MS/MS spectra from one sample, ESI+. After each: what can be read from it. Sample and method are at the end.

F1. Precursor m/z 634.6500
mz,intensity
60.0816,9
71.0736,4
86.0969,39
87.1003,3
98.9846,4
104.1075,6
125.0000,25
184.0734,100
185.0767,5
By mass alone: 104.1075 C5H14NO+, 86.0969 C5H12N+, 60.0816 C3H10N+. Observed at 8.2 min.

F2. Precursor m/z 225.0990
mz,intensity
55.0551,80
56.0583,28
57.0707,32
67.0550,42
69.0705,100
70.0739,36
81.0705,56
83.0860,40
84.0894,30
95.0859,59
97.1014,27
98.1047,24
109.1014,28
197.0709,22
Reads as inorganic or metal-containing ion. A better scan would help confirm this. Observed at 8.2 min.

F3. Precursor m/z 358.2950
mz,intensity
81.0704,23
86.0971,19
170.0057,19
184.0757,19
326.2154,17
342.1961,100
Composition C20H40NO4+; not identified further. A better scan would help confirm this. Observed at 8.2 min.

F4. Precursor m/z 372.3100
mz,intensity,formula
55.0551,5,C4H7+
57.0706,18,C4H9+
69.0704,8,C5H9+
70.0658,20,
71.0860,6,C5H11+
88.0761,55,
106.0867,100,
116.0708,15,
121.8958,4,
184.0724,6,
283.2625,47,C18H35O2+ loss of C3H7NO2
311.2952,5,C20H39O2+ loss of CH3NO2
344.1765,5,
356.2117,8,
Best ion formula, uncertain: C21H42NO4+. A better scan would help confirm this. Observed at 8.2 min.

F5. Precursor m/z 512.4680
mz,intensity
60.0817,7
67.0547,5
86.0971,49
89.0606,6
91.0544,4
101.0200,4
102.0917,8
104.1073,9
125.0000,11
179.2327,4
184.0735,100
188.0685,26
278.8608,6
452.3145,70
By mass alone: 104.1073 C5H14NO+, 89.0606 C4H9O2+, 86.0971 C5H12N+, 60.0817 C3H10N+. Observed at 8.2 min.

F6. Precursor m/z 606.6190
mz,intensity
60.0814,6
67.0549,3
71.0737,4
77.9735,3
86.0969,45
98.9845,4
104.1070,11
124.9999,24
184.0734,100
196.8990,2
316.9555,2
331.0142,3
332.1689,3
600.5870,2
By mass alone: 104.1070 C5H14NO+, 86.0969 C5H12N+, 60.0814 C3H10N+. Observed at 8.2 min.

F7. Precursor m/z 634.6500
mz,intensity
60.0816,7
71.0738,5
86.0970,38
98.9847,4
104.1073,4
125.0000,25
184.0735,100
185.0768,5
By mass alone: 86.0970 C5H12N+, 60.0816 C3H10N+. Observed at 8.2 min.

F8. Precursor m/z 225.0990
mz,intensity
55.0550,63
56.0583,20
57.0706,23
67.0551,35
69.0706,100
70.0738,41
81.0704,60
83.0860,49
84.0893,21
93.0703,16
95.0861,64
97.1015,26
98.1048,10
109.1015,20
Reads as inorganic or metal-containing ion. A better scan would help confirm this. Observed at 8.2 min.

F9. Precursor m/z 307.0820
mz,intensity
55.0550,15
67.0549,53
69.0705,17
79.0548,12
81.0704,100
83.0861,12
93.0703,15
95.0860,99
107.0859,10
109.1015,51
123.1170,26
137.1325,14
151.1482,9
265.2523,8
Candidate ion formulas, none certain: C15H15O7+ (score 0.65, explains 84%). Under C15H15O7+: main product ions: 107.0859 C8H11+, 95.0860 C7H11+, 93.0703 C7H9+, 81.0704 C6H9+, 79.0548 C6H7+, 69.0705 C5H9+, 67.0549 C5H7+, 55.0550 C4H7+. Observed at 8.2 min.

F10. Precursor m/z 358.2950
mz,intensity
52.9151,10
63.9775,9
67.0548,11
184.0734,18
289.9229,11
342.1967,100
Composition C20H40NO4+; not identified further. A better scan would help confirm this. Observed at 8.2 min.

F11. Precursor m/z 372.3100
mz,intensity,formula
57.0706,24,C4H9+
67.0548,9,C5H7+
70.0656,11,
81.0703,7,C6H9+
88.0763,52,
106.0867,100,
116.0705,13,
138.1299,6,
283.2636,94,C18H35O2+ loss of C3H7NO2
311.2940,7,C20H39O2+ loss of CH3NO2
344.1771,13,
356.2131,25,
Best ion formula, uncertain: C21H42NO4+. A better scan would help confirm this. Observed at 8.2 min.

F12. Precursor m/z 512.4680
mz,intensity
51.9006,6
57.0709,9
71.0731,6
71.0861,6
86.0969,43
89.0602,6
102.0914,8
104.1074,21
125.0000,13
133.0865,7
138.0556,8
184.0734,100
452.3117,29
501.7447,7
By mass alone: 104.1074 C5H14NO+, 89.0602 C4H9O2+, 86.0969 C5H12N+, 71.0861 C5H11+, 57.0709 C4H9+. Commonly read as 104.1074 (choline), though other structures fit. Observed at 8.2 min.

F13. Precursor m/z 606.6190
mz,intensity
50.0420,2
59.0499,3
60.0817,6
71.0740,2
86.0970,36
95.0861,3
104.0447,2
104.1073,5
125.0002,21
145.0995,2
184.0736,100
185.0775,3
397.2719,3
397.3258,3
By mass alone: 86.0970 C5H12N+, 60.0817 C3H10N+. Observed at 8.2 min.

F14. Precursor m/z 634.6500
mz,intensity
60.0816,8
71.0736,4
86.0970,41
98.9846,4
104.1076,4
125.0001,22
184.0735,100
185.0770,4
By mass alone: 86.0970 C5H12N+, 60.0816 C3H10N+. Observed at 8.2 min.

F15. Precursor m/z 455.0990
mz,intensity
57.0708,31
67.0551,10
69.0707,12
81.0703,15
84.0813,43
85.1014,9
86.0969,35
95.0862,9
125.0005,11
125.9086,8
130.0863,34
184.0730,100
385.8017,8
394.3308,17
By mass alone: 95.0862 C7H11+, 86.0969 C5H12N+, 85.1014 C6H13+, 84.0813 C5H10N+, 81.0703 C6H9+, 69.0707 C5H9+, 67.0551 C5H7+, 57.0708 C4H9+. Commonly read as 84.0813 (lysine or pipecolate immonium), though other structures fit. Observed at 8.2 min.

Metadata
Organism: Papio
Acquired on: Q Exactive
Study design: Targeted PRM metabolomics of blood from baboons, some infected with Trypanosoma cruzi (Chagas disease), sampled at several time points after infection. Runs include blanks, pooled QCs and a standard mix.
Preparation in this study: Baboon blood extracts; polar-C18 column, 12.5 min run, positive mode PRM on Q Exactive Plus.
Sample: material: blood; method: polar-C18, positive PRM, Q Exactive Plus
Project: Massive UTEP BB Pos PRM 04192019
Accession: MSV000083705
